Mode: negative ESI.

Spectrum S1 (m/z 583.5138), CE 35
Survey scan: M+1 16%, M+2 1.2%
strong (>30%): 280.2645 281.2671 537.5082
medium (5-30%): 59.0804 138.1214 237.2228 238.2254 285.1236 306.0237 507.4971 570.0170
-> The ion is C35H68NO5-. The selected precursor is its M+1 isotope peak. Observed at 10.9 min.

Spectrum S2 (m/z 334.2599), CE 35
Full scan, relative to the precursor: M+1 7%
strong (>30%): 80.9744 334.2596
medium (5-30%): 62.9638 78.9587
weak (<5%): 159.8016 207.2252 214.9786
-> C18H38O3P-; most likely C18H39O3P as [M-H]-. No structure assigned. The selected precursor is its M+1 isotope peak. Observed at 10.9 min.

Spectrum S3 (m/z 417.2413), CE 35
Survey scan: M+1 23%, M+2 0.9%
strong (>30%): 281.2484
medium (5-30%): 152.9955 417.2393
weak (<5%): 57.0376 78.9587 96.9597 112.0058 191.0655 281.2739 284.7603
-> [M-H]- of C21H39O6P; a weak lead is CPA(18:1(9Z)/0:0), CCCCCCCCC=CCCCCCCCC(=O)OCC1COP(=O)(O)O1 or something close to it. Class: Glycerophospholipids. Observed at 10.9 min.
Structure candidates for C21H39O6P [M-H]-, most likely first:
CPA(18:1(9Z)/0:0), CCCCCCCCC=CCCCCCCCC(=O)OCC1COP(=O)(O)O1 (0.66)
not listed (0.34)
Peaks:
152.9955: C3H6O5P-
281.2484: C18H33O2- loss of C3H5O4P
417.2393: C21H38O6P- (precursor)

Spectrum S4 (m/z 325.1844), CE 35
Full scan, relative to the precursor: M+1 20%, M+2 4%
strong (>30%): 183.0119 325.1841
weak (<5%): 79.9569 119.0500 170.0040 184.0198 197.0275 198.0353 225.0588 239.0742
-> [M-H]- of C18H30O3S; a weak lead is 4-dodecan-6-ylbenzenesulfonic acid, CCCCCCC(CCCCC)c1ccc(S(=O)(=O)O)cc1 or something close to it. Class: Benzene and substituted derivatives. Observed at 10.9 min.
Structure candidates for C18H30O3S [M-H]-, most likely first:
4-dodecan-3-ylbenzenesulfonic acid, CCCCCCCCCC(CC)c1ccc(S(=O)(=O)O)cc1 (0.30)
4-dodecan-2-ylbenzenesulfonic acid, CCCCCCCCCCC(C)c1ccc(S(=O)(=O)O)cc1 (0.09)
4-dodecan-6-ylbenzenesulfonic acid, CCCCCCC(CCCCC)c1ccc(S(=O)(=O)O)cc1 (0.03)
4-(4,6,8-trimethylnonan-3-yl)benzenesulfonic acid, CCC(c1ccc(S(=O)(=O)O)cc1)C(C)CC(C)CC(C)C (0.03)
not listed (0.55)
Peaks:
183.0119: C8H7O3S- loss of C10H22
184.0198: C8H8O3S-•
197.0275: C9H9O3S- loss of C9H20
325.1841: C18H29O3S- (precursor)

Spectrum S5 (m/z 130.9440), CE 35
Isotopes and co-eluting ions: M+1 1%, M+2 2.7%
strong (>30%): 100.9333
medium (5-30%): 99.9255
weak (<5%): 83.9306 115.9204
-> Reads as inorganic or metal-containing ion. Observed at 11.0 min.

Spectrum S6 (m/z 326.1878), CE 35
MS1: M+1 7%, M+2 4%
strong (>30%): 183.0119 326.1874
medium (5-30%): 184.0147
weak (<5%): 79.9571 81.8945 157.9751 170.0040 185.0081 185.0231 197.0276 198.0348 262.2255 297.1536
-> [M-H]- of C18H30O3S; a weak lead is 4-dodecan-6-ylbenzenesulfonic acid, CCCCCCC(CCCCC)c1ccc(S(=O)(=O)O)cc1 or something close to it. Class: Benzene and substituted derivatives. The selected precursor is its M+1 isotope peak. Observed at 11.0 min.

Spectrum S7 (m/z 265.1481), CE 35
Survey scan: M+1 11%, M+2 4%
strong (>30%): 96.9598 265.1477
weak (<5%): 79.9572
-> Likely Dodecyl sulfate, CCCCCCCCCCCCOS(=O)(=O)O or a close isomer (C12H26O4S, [M-H]-). Class: Organic sulfuric acids and derivatives. Observed at 11.0 min.
Structure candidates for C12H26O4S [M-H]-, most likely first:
Dodecyl sulfate, CCCCCCCCCCCCOS(=O)(=O)O (0.71)
not listed (0.29)
Peaks:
96.9598: HO4S- loss of C12H24
265.1477: C12H25O4S- (precursor)

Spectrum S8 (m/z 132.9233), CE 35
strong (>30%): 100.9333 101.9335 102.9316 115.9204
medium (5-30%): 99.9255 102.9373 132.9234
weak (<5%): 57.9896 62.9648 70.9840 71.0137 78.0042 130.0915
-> Reads as inorganic or metal-containing ion. Observed at 11.0 min.

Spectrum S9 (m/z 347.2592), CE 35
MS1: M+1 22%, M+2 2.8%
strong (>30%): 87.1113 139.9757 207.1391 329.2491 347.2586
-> A weak lead: FA 22:4;O, C22H36O3, [M-H]-. Observed at 11.0 min.

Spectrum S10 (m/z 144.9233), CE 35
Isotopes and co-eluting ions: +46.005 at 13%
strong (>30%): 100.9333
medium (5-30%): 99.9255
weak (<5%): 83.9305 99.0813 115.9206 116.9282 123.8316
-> Reads as inorganic or metal-containing ion. Observed at 11.0 min.

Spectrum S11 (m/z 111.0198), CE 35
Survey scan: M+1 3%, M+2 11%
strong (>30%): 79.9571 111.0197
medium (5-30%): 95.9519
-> Reads as inorganic or metal-containing ion. This scan alone may not settle the call. Observed at 11.0 min.

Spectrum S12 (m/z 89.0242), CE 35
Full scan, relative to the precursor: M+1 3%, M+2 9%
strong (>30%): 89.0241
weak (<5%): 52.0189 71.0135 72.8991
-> Ion formula probably C3H5O3-. Observed at 11.0 min.

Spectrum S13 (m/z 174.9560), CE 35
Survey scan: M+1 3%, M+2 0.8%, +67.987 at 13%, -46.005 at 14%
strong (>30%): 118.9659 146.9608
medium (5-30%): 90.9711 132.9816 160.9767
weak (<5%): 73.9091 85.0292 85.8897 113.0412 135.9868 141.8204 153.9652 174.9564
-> Likely calcium adduct ion: CaC3H3O6-. Observed at 11.0 min.

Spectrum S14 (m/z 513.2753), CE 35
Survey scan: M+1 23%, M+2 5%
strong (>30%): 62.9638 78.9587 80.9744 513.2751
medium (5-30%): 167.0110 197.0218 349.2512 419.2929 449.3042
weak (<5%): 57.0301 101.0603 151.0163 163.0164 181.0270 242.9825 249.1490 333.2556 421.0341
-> Ranked ion formulas (unconfirmed): C23H47O8P2- 0.88. Assuming C23H47O8P2-: fragments: 419.2929 C22H44O5P-, 349.2512 C18H38O4P-, 167.0110 C4H8O5P-, 80.9744 H2O3P-, 78.9587 O3P-. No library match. Observed at 11.0 min.

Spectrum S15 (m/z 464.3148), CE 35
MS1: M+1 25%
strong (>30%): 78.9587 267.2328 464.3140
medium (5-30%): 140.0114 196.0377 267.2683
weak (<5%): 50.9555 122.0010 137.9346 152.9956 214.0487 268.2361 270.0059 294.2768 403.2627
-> C23H47NO6P-; most likely C23H48NO6P as [M-H]-. No structure assigned. Class: Glycerophospholipids. Observed at 11.0 min.
Peaks:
78.9587: O3P-
140.0114: C2H7NO4P-
196.0377: C5H11NO5P-
267.2328: C17H31O2- loss of C6H16NO4P
267.2683: C18H35O- loss of C5H12NO5P
464.3140: C23H47NO6P- (precursor)

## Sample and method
Source: Homo sapiens
Instrument: Thermo Fusion Tribrid Orbitrap
Material: colon biopsy
Treatment: before FMT-AID
Clinical group: ulcerative colitis
Sample: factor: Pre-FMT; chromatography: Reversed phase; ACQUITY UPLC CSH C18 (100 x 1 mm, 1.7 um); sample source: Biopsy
Title: Assessment of the effects of Faecal microbiota transplantation with anti-inflammatory diet (FMT-AID) on mucosal metabolome in patients with ulcerative colitis.
